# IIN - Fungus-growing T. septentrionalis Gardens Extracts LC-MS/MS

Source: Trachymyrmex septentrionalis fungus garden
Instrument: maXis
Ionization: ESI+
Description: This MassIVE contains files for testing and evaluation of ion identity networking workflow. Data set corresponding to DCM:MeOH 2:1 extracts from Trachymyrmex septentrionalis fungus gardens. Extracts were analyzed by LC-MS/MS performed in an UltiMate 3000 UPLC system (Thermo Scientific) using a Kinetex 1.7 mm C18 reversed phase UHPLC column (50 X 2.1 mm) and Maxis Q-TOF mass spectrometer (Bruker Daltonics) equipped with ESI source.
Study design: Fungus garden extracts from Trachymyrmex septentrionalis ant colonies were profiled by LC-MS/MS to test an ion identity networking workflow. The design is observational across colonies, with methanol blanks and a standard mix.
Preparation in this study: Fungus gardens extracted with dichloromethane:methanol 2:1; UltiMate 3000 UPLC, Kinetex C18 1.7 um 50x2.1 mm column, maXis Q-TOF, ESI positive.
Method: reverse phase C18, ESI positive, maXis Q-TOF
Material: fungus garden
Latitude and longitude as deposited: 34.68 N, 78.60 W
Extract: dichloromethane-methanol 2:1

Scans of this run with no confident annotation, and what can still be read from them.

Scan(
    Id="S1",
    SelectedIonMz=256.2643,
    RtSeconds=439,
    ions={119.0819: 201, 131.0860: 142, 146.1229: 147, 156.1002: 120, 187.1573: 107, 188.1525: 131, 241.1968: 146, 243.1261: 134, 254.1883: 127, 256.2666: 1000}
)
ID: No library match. Formula: undetermined.

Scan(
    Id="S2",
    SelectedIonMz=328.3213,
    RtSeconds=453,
    ions={105.0709: (336, "C8H9+"), 106.0718: 113, 109.1008: (121, "C8H13+"), 117.0707: 100, 123.1177: (99, "C9H15+"), 251.1399: 252, 252.1530: 136, 310.3116: (951, "C20H40NO+"), 311.2961: (1000, "C20H39O2+"), 312.3011: 104}
)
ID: Tentatively NAE 18:0, CCCCCCCCCCCCCCCCCC(=O)NCCO or a related isomer (C20H41NO2, [M+H]+). Confidence 0.56.
Candidates for C20H41NO2 [M+H]+, with the chance of each: NAE 18:0, CCCCCCCCCCCCCCCCCC(=O)NCCO (56%); other (44%)

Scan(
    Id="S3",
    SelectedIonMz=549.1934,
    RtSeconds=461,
    ions={119.0620: 80, 155.0163: (826, "C7H7O2S+"), 167.9951: 1000, 184.0448: (252, "C5H14NO2S2+"), 228.0692: (457, "C10H14NO3S+"), 377.0456: (280, "C17H17N2O2S3+"), 378.0478: 111, 395.0557: (566, "C17H19N2O3S3+"), 396.0514: 196, 397.0431: 80}
)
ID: Ion C27H37N2O4S3+, likely [M+H]+ of C27H36N2O4S3; structure open. Confidence 0.78.

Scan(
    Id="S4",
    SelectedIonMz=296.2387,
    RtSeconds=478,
    ions={120.0825: 57, 134.0968: (307, "C9H12N+"), 135.0984: 37, 148.1116: (189, "C10H14N+"), 149.1164: 45, 210.1275: (264, "C15H16N+"), 211.1361: 89, 224.1412: 40, 225.1511: 83, 296.2393: (1000, "C21H30N+ (precursor)")}
)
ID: Ion C21H30N+, likely [M+H]+ of C21H29N; structure open. A better scan would help confirm this. Confidence 0.88.

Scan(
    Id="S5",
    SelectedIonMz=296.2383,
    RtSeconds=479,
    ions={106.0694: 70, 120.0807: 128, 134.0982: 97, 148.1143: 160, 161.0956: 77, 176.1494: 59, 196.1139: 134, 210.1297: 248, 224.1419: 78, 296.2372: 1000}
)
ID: Ion formula C21H30N+; adduct and structure open. A better scan would help confirm this.

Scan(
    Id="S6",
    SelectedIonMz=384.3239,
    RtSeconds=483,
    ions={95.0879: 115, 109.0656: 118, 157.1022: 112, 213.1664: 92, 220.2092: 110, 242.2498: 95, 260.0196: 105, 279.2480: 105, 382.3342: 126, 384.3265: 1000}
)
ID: Best ion formula, uncertain: C26H42NO+. A better scan would help confirm this.

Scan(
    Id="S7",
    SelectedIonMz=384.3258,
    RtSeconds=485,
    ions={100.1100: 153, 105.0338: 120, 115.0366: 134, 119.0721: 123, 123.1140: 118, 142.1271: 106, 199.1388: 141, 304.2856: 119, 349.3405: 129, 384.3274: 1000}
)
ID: Best ion formula, uncertain: C26H42NO+. A better scan would help confirm this.

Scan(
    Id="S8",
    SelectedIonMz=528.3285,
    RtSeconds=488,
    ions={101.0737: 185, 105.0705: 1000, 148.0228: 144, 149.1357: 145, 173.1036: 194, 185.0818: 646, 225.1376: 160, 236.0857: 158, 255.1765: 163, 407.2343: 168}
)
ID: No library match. Formula: undetermined. Low-mass fragments fit 105.0705 C8H9+.

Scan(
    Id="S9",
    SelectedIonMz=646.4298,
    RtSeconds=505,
    ions={216.1333: 188, 262.1449: (150, "C15H20NO3+"), 280.1531: 231, 364.3659: 141, 474.2770: 190, 534.3110: 132, 586.3934: 296, 586.4272: 341, 587.4130: 201, 646.4301: (1000, "C35H61NNaO8+ (precursor)")}
)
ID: Best ion formula, uncertain: C35H61NNaO8+. A better scan would help confirm this. Confidence 0.74.

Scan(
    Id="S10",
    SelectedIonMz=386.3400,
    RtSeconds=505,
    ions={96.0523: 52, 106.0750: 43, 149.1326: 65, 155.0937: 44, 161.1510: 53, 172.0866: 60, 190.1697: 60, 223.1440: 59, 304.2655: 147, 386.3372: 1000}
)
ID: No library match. Formula: undetermined. Low-mass fragments fit 149.1326 C11H17+.

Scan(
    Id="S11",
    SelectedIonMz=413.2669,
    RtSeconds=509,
    ions={109.0992: 143, 171.0059: 85, 189.0162: (390, "C8H6NaO4+"), 189.1284: (139, "C13H17O+"), 301.1429: (589, "C16H22NaO4+"), 302.1469: 160, 302.1649: 141, 358.1299: 118, 365.3622: 131, 413.2688: (1000, "C24H38NaO4+ (precursor)")}
)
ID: Tentatively Dioctyl Phthalate, CCCCCCCCOC(=O)c1ccccc1C(=O)OCCCCCCCC or a related isomer (C24H38O4, [M+Na]+). Likely class: Benzene and substituted derivatives. Confidence 0.52.
Candidates for C24H38O4 [M+Na]+, with the chance of each: Dioctyl Phthalate, CCCCCCCCOC(=O)c1ccccc1C(=O)OCCCCCCCC (32%); Diisooctyl phthalate, CC(C)CCCCCOC(=O)c1ccccc1C(=O)OCCCCCC(C)C (11%); CCCCCCC(C)OC(=O)c1ccccc1C(=O)OC(C)CCCCCC (6%); 2-O-(2-ethylhexyl) 1-O-octyl benzene-1,2-dicarboxylate, CCCCCCCCOC(=O)c1ccccc1C(=O)OCC(CC)CCCC (3%); other (48%)

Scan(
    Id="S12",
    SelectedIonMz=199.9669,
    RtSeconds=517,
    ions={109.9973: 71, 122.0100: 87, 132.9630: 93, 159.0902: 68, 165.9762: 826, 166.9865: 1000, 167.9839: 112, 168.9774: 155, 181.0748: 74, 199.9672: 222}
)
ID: Best ion formula, uncertain: C7H6NS3+. A better scan would help confirm this.

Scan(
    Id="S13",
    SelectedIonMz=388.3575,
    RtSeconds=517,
    ions={95.0842: (58, "C7H11+"), 105.0711: (1000, "C8H9+"), 106.0682: 53, 122.0977: (284, "C8H12N+"), 149.0205: 67, 161.1352: 49, 284.3022: 98, 285.2916: 53, 386.3374: 47, 388.3573: (461, "C26H46NO+ (precursor)")}
)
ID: Ion C26H46NO+, likely [M+H]+ of C26H45NO; structure open. Confidence 0.83.

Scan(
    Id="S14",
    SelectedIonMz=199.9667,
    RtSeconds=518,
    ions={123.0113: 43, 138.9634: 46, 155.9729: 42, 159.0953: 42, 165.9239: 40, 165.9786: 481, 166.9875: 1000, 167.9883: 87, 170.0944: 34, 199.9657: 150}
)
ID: Best ion formula, uncertain: C7H6NS3+. A better scan would help confirm this.

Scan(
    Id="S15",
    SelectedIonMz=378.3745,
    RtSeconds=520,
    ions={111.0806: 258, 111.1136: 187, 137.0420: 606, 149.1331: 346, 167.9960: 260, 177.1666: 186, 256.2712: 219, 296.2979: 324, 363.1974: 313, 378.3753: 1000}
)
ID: Best ion formula, uncertain: C25H48NO+. A better scan would help confirm this. Some main peaks are unassigned, so the spectrum may be mixed.

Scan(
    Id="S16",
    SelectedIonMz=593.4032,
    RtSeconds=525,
    ions={167.0755: 149, 195.0630: (183, "C8H12NaO4+"), 211.0603: (234, "C10H11O5+"), 213.0733: (849, "C8H14NaO5+"), 481.2742: (160, "C24H42NaO8+"), 482.2856: 146, 533.3875: (570, "C32H53O6+"), 590.4561: 192, 591.3926: 648, 593.4050: (1000, "C32H58NaO8+ (precursor)")}
)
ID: Best ion formula, uncertain: C32H58NaO8+. A better scan would help confirm this. Confidence 0.72.
Candidates for C32H58O8 [M+Na]+, with the chance of each: tris(2-ethylhexyl) 2-acetyloxypropane-1,2,3-tricarboxylate, CCCCC(CC)COC(=O)CC(CC(=O)OCC(CC)CCCC)(OC(C)=O)C(=O)OCC(CC)CCCC (27%); other (73%)

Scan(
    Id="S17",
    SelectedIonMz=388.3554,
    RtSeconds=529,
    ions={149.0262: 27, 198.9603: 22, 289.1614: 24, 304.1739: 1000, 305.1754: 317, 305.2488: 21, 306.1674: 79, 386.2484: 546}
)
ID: Best ion formula, uncertain: C26H46NO+. A better scan would help confirm this. Some main peaks are unassigned, so the spectrum may be mixed.

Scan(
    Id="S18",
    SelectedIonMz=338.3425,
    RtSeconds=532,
    ions={145.0643: 20, 158.1545: 22, 167.9975: 40, 227.1833: 27, 256.2646: (1000, "C16H34NO+"), 257.2685: 214, 296.3323: 21, 338.3433: (313, "C22H44NO+ (precursor)")}
)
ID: Ion C22H44NO+, likely [M+H]+ of C22H43NO; structure open. A better scan would help confirm this. Confidence 0.87.
Candidates for C22H43NO [M+H]+, with the chance of each: N-cyclohexylhexadecanamide, CCCCCCCCCCCCCCCC(=O)NC1CCCCC1 (31%); other (69%)

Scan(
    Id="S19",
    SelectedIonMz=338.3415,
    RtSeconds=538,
    ions={109.1074: 35, 121.1052: 38, 144.1383: 26, 200.2025: 32, 224.1285: 39, 246.2311: 43, 256.2616: (1000, "C16H34NO+"), 257.2695: 226, 336.2549: 39, 338.3404: (178, "C22H44NO+ (precursor)")}
)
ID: Ion C22H44NO+, likely [M+H]+ of C22H43NO; structure open. Confidence 0.89.
Candidates for C22H43NO [M+H]+, with the chance of each: N-cyclohexylhexadecanamide, CCCCCCCCCCCCCCCC(=O)NC1CCCCC1 (34%); other (66%)

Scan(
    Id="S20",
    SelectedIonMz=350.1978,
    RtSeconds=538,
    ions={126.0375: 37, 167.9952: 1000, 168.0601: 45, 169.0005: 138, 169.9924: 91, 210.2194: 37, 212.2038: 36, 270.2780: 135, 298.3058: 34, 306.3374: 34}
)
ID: Best ion formula, uncertain: C20H32NS2+. A better scan would help confirm this.

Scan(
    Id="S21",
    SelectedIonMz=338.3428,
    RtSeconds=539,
    ions={97.1032: 25, 123.0419: 34, 130.1231: 30, 135.0045: 25, 163.0362: 26, 167.9928: 144, 177.1659: 30, 256.2649: (1000, "C16H34NO+"), 257.2661: 167, 338.3418: (117, "C22H44NO+ (precursor)")}
)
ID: Ion C22H44NO+, likely [M+H]+ of C22H43NO; structure open. A better scan would help confirm this. Confidence 0.87.
Candidates for C22H43NO [M+H]+, with the chance of each: N-cyclohexylhexadecanamide, CCCCCCCCCCCCCCCC(=O)NC1CCCCC1 (31%); other (69%)

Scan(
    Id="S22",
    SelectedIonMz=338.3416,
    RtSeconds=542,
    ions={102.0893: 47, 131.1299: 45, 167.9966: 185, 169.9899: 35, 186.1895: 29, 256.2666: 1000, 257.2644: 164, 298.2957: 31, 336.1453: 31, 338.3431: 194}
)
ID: Ion formula C22H44NO+; adduct and structure open. A better scan would help confirm this. Some main peaks are unassigned, so the spectrum may be mixed.

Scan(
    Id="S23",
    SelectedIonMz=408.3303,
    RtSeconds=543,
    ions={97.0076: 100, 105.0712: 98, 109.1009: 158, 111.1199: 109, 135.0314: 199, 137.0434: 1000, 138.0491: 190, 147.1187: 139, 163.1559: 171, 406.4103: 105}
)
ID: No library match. Formula: undetermined. Low-mass fragments fit 163.1559 C6H19N4O+, 109.1009 C8H13+.

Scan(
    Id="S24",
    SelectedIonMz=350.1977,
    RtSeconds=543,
    ions={109.0124: 66, 136.0303: 57, 153.1408: 29, 167.9631: 27, 167.9944: (1000, "C7H6NS2+"), 169.0021: 116, 169.9867: 144, 270.2654: 48, 270.8240: 29, 350.1968: (93, "C20H32NS2+ (precursor)")}
)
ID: Ion C20H32NS2+, likely [M+H]+ of C20H31NS2; structure open. A better scan would help confirm this. Confidence 0.80.
Candidates for C20H31NS2 [M+H]+, with the chance of each: CCCCCCCCCCCCCSc1nc2ccccc2s1 (in silico) (12%); other (88%)

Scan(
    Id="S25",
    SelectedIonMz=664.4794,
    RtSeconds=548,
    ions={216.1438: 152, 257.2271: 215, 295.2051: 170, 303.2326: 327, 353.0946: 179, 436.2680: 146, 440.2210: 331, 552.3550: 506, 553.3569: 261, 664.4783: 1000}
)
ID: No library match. Candidate ion formulas, none certain: C38H66NO8+ (72% of fragment height).

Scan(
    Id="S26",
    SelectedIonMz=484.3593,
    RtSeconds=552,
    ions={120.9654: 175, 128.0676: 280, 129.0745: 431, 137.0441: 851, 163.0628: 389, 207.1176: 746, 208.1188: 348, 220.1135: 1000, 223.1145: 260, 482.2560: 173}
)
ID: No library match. Formula: undetermined.

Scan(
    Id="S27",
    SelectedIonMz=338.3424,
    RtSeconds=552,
    ions={127.0743: 32, 137.1373: 34, 167.9949: 33, 192.2328: 31, 256.2648: (1000, "C16H34NO+"), 257.2677: 191, 284.2940: 34, 336.2494: 41, 336.2974: 33, 338.3425: (234, "C22H44NO+ (precursor)")}
)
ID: Tentatively N-cyclohexylhexadecanamide, CCCCCCCCCCCCCCCC(=O)NC1CCCCC1 or a related isomer (C22H43NO, [M+H]+). A better scan would help confirm this. Confidence 0.67.
Candidates for C22H43NO [M+H]+, with the chance of each: N-cyclohexylhexadecanamide, CCCCCCCCCCCCCCCC(=O)NC1CCCCC1 (67%); other (33%)

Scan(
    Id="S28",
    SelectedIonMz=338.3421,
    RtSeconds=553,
    ions={117.1082: 33, 156.0665: 27, 228.1118: 24, 238.2573: 27, 256.2632: (1000, "C16H34NO+"), 257.2621: 120, 258.2627: 26, 294.1761: 28, 319.3297: 30, 338.3399: (219, "C22H44NO+ (precursor)")}
)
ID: [M+H]+ of C22H43NO; probably N-cyclohexylhexadecanamide, CCCCCCCCCCCCCCCC(=O)NC1CCCCC1 or a near isomer. Likely class: Fatty Acyls. A better scan would help confirm this. Confidence 0.70.
Candidates for C22H43NO [M+H]+, with the chance of each: N-cyclohexylhexadecanamide, CCCCCCCCCCCCCCCC(=O)NC1CCCCC1 (70%); other (30%)

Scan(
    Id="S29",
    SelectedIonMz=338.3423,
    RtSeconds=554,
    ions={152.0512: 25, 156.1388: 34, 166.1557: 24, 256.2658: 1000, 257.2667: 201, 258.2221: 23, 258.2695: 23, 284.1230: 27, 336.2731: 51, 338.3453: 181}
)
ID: Best ion formula, uncertain: C22H44NO+. A better scan would help confirm this.

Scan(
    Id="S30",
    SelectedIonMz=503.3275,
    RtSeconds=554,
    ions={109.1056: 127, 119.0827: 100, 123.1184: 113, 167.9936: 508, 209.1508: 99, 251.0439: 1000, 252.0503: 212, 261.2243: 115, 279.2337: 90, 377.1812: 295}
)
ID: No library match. Formula: undetermined.

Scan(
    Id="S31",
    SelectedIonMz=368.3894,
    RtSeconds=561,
    ions={130.1615: 114, 199.9691: 45, 256.2678: 50, 284.2958: (805, "C18H38NO+"), 285.2996: 200, 286.3088: 25, 312.3250: (175, "C20H42NO+"), 313.3264: 25, 366.3696: 139, 368.3890: (1000, "C24H50NO+ (precursor)")}
)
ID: Ion C24H50NO+, likely [M+H]+ of C24H49NO; structure open. Likely class: Fatty Acyls. A better scan would help confirm this. Confidence 0.90.

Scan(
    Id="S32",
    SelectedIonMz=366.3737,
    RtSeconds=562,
    ions={102.1311: 35, 130.1578: (89, "C8H20N+"), 144.1449: 32, 199.9672: 45, 284.2942: (1000, "C18H38NO+"), 285.3022: 171, 298.3060: 28, 312.3292: 92, 364.3498: 62, 366.3726: (227, "C24H48NO+ (precursor)")}
)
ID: Ion C24H48NO+, likely [M+H]+ of C24H47NO; structure open. A better scan would help confirm this. Confidence 0.73.

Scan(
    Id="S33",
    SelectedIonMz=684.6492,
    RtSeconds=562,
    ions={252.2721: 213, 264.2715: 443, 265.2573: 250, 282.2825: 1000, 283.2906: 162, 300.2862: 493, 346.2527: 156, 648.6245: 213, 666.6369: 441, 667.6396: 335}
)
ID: Ion formula C42H86NO5+; adduct and structure open. Some main peaks are unassigned, so the spectrum may be mixed.

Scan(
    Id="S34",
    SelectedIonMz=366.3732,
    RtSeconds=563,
    ions={130.1559: 72, 165.9790: 37, 167.9814: 43, 170.0019: 43, 199.9700: 42, 226.2130: 34, 284.2934: (1000, "C18H38NO+"), 285.3051: 101, 312.3148: 62, 366.3741: (217, "C24H48NO+ (precursor)")}
)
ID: Ion C24H48NO+, likely [M+H]+ of C24H47NO; structure open. A better scan would help confirm this. Confidence 0.73.
